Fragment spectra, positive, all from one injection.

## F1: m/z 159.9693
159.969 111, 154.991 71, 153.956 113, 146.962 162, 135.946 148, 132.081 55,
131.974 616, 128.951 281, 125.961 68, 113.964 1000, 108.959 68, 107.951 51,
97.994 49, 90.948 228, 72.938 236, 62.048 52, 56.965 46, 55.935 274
Reads as inorganic or metal-containing ion. Confidence 0.80. Observed at 1.2 min.

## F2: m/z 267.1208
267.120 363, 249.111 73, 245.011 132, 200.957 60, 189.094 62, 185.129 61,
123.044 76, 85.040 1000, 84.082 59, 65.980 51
Best ion formula, uncertain: C12H20NaO5+. Another ion of the same compound would help confirm this. Some main peaks are unassigned, so the spectrum may be mixed. Observed at 2.1 min.

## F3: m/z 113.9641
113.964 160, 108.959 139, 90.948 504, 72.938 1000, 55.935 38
Probably not a sample metabolite as such: iron adduct ion, FeC2H4NO+. Confidence 0.97. Observed at 1.0 min.

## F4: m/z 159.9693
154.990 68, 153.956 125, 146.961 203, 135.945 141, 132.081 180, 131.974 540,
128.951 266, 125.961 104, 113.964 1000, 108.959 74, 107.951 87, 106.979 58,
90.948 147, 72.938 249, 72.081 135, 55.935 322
Reads as inorganic or metal-containing ion. Confidence 0.80. Observed at 1.8 min.

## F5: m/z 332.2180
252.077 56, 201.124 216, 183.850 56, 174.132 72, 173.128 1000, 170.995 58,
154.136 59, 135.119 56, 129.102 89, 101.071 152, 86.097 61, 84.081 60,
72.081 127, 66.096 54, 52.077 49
C15H30N3O5+; most likely C15H29N3O5 as [M+H]+. No structure assigned. Confidence 0.96. Observed at 2.1 min.
Peaks: 201.124 C9H17N2O3+ | 173.128 C8H17N2O2+ | 129.102 C6H13N2O+ | 101.071 C4H9N2O+ | 86.097 C5H12N+ | 84.081 C5H10N+ | 72.081 C4H10N+
Possible structures for C15H29N3O5 [M+H]+ (probability): Thr-Val-Leu, CC(C)CC(NC(=O)C(NC(=O)C(N)C(C)O)C(C)C)C(=O)O: 0.21 | Thr-Val-Ile, CCC(C)C(NC(=O)C(NC(=O)C(N)C(C)O)C(C)C)C(=O)O: 0.09 | none of these: 0.70

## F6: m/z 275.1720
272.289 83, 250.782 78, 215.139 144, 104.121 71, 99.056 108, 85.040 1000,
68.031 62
By mass alone: 99.056 C4H7N2O+, 85.040 C3H5N2O+. Observed at 1.4 min.

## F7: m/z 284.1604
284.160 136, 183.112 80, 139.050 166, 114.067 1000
Best ion formula, uncertain: C13H22N3O4+. Confidence 0.54. Observed at 1.9 min.
Peaks: 284.160 C13H22N3O4+ precursor | 139.050 C6H7N2O2+ | 114.067 C4H8N3O+

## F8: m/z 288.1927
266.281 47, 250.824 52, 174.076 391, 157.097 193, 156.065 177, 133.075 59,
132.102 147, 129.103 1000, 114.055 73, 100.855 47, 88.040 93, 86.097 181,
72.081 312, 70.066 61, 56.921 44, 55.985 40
Best ion formula, uncertain: C13H26N3O4+. Another ion of the same compound would help confirm this. Confidence 0.73. Observed at 2.1 min.
Peaks: 174.076 C7H12NO4+ | 157.097 C7H13N2O2+ | 156.065 C7H10NO3+ | 133.075 C8H9N2+ | 132.102 C6H14NO2+ | 129.103 C6H13N2O+ | 114.055 C5H8NO2+ | 88.040 C3H6NO2+ | 86.097 C5H12N+ | 72.081 C4H10N+ | 70.066 C4H8N+

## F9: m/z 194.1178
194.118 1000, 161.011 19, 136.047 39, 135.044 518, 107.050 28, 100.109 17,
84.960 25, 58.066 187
Tentatively (4-carboxyphenyl)methyl-trimethylazanium, C[N+](C)(C)Cc1ccc(C(=O)O)cc1 (C11H16NO2, [M]+). Confidence 0.57. Observed at 1.6 min.
Peaks: 194.118 C11H16NO2+ precursor | 135.044 C8H7O2+ (loss of C3H9N) | 107.050 C7H7O+ (loss of C4H9NO) | 58.066 C3H8N+
Possible structures for C11H16NO2 [M]+ (probability): (4-carboxyphenyl)methyl-trimethylazanium, C[N+](C)(C)Cc1ccc(C(=O)O)cc1: 0.57 | (3-carboxyphenyl)methyl-trimethylazanium, C[N+](C)(C)Cc1cccc(C(=O)O)c1: 0.06 | none of these: 0.37

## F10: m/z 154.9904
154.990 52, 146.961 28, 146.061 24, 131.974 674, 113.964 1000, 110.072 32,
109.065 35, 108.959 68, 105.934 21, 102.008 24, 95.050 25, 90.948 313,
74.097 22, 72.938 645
Reads as inorganic or metal-containing ion. Confidence 0.80. Observed at 1.3 min.

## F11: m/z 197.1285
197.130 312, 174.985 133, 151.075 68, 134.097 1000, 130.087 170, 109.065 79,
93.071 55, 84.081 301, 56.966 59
Tentatively alpha-Amino-1H-pyrrole-1-hexanoic acid, NC(CCCCn1cccc1)C(=O)O (C10H16N2O2, [M+H]+). Class: Carboxylic acids and derivatives. Confidence 0.60. Observed at 1.4 min.
Peaks: 197.130 C10H17N2O2+ precursor | 151.075 C9H11O2+ (loss of CH6N2) | 134.097 C9H12N+ (loss of CH5NO2) | 130.087 C6H12NO2+ (loss of C4H5N) | 109.065 C7H9O+ (loss of C3H8N2O) | 93.071 C7H9+ | 84.081 C5H10N+
Possible structures for C10H16N2O2 [M+H]+ (probability): alpha-Amino-1H-pyrrole-1-hexanoic acid, NC(CCCCn1cccc1)C(=O)O: 0.60 | Amyclenomycin, NC1C=CC(CCC(N)C(=O)O)C=C1: 0.06 | none of these: 0.34

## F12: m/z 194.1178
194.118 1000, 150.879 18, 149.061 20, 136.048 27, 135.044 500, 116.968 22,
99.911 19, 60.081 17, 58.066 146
Best ion formula, uncertain: C11H16NO2+. Confidence 0.66. Observed at 2.1 min.
Peaks: 194.118 C11H16NO2+ precursor | 135.044 C8H7O2+ (loss of C3H9N) | 58.066 C3H8N+
Possible structures for C11H16NO2 [M]+ (probability): (3-carboxyphenyl)methyl-trimethylazanium, C[N+](C)(C)Cc1cccc(C(=O)O)c1: 0.47 | (4-carboxyphenyl)methyl-trimethylazanium, C[N+](C)(C)Cc1ccc(C(=O)O)cc1: 0.05 | none of these: 0.48

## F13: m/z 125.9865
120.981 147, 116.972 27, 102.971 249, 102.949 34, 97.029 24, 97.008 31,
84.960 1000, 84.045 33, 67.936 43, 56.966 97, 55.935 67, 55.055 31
Probably not a sample metabolite as such: calcium adduct ion, CaC3H4NO2+. Confidence 0.65. Observed at 1.7 min.

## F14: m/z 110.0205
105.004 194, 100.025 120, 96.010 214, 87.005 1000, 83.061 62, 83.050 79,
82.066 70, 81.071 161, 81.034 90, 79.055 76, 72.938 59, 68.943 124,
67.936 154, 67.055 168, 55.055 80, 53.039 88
Probably not a sample metabolite as such: magnesium adduct ion, MgC2H4N3O+. A better scan would help confirm this. Confidence 0.90. Observed at 1.4 min.

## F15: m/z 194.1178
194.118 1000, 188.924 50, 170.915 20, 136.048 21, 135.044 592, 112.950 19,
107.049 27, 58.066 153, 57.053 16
Tentatively (4-carboxyphenyl)methyl-trimethylazanium, C[N+](C)(C)Cc1ccc(C(=O)O)cc1 (C11H16NO2, [M]+). Confidence 0.57. Observed at 1.1 min.
Peaks: 194.118 C11H16NO2+ precursor | 135.044 C8H7O2+ (loss of C3H9N) | 107.049 C7H7O+ (loss of C4H9NO) | 58.066 C3H8N+
Possible structures for C11H16NO2 [M]+ (probability): (4-carboxyphenyl)methyl-trimethylazanium, C[N+](C)(C)Cc1ccc(C(=O)O)cc1: 0.57 | (3-carboxyphenyl)methyl-trimethylazanium, C[N+](C)(C)Cc1cccc(C(=O)O)c1: 0.06 | none of these: 0.37

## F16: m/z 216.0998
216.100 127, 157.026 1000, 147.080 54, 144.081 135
C11H15NNaO2+; most likely C11H15NO2 as [M+Na]+. No structure assigned. Confidence 0.72. Observed at 1.6 min.
Peaks: 216.100 C11H15NNaO2+ precursor | 157.026 C8H6NaO2+ (loss of C3H9N) | 147.080 C10H11O+ (loss of CH4NNaO) | 144.081 C10H10N+ (loss of CH5NaO2)

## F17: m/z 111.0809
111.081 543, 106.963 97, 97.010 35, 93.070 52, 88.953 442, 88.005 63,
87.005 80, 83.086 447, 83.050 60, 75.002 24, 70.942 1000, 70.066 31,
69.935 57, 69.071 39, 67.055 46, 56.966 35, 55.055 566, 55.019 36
Composition C7H11O+; not identified further. Observed at 1.7 min.

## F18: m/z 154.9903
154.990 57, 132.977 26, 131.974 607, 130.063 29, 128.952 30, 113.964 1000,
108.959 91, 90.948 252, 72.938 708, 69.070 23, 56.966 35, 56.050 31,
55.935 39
Reads as inorganic or metal-containing ion. Confidence 0.80. Observed at 1.8 min.

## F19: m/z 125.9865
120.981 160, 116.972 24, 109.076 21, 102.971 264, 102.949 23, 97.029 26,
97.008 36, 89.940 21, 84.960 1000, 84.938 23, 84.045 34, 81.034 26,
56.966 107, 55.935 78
Probably not a sample metabolite as such: calcium adduct ion, CaC3H4NO2+. Confidence 0.65. Observed at 1.2 min.

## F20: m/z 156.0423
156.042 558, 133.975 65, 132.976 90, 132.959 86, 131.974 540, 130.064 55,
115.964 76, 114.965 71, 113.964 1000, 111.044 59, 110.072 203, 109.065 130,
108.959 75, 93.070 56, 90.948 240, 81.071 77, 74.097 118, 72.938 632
By mass alone: 111.044 C6H7O2+. Observed at 0.9 min.

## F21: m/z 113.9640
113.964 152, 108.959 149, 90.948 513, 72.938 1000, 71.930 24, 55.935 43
Probably not a sample metabolite as such: iron adduct ion, FeC2H4NO+. Confidence 0.97. Observed at 1.9 min.

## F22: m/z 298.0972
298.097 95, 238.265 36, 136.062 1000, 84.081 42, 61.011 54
Tentatively 5'-methylthioadenosine, CSCC1OC(n2cnc3c(N)ncnc32)C(O)C1O or a related isomer (C11H15N5O3S, [M+H]+). Confidence 0.52. Observed at 0.9 min.
Peaks: 298.097 C11H16N5O3S+ precursor | 136.062 C5H6N5+ | 84.081 C5H10N+ | 61.011 C2H5S+
Possible structures for C11H15N5O3S [M+H]+ (probability): 5'-methylthioadenosine, CSCC1OC(n2cnc3c(N)ncnc32)C(O)C1O: 0.27 | none of these: 0.73

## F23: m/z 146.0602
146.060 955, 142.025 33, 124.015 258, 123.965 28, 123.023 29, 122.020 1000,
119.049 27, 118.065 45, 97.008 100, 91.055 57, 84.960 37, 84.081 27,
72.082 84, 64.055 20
Composition C9H8NO+; not identified further. Some main peaks are unassigned, so the spectrum may be mixed. Observed at 1.3 min.

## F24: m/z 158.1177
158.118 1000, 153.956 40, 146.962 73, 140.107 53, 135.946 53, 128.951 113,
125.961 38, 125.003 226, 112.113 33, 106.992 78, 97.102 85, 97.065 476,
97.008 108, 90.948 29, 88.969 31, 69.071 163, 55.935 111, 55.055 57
C8H16NO2+; most likely C8H15NO2 as [M+H]+. No structure assigned. Confidence 0.81. Observed at 2.0 min.
Peaks: 158.118 C8H16NO2+ precursor | 140.107 C8H14NO+ (loss of H2O) | 112.113 C7H14N+ (loss of CH2O2) | 97.102 C7H13+ (loss of CH3NO2) | 97.065 C6H9O+ (loss of C2H7NO) | 69.071 C5H9+ (loss of C3H7NO2) | 55.055 C4H7+

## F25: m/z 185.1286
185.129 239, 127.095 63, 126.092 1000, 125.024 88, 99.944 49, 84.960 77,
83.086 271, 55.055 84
C9H17N2O2+; most likely C9H16N2O2 as [M+H]+. No structure assigned. Confidence 0.76. Observed at 1.7 min.
Peaks: 185.129 C9H17N2O2+ precursor | 126.092 C7H12NO+ (loss of C2H5NO) | 83.086 C6H11+ | 55.055 C4H7+

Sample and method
Organism: Rattus norvegicus
MS platform: Q Exactive
Study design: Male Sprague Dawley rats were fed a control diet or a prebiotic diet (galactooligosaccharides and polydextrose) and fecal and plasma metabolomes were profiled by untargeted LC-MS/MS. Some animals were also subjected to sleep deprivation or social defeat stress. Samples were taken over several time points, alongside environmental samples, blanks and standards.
Strain: Sprague Dawley
Latitude and longitude as deposited: 42.06 N, 87.67 W
Treatment: prebiotic diet (GOS and polydextrose)
Time: time point 2
Method: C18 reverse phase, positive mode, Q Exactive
Material: feces
Extract: methanol-water methanol-water (1:1)
Dataset: ONR Primary - Stool and Plasma
Accession: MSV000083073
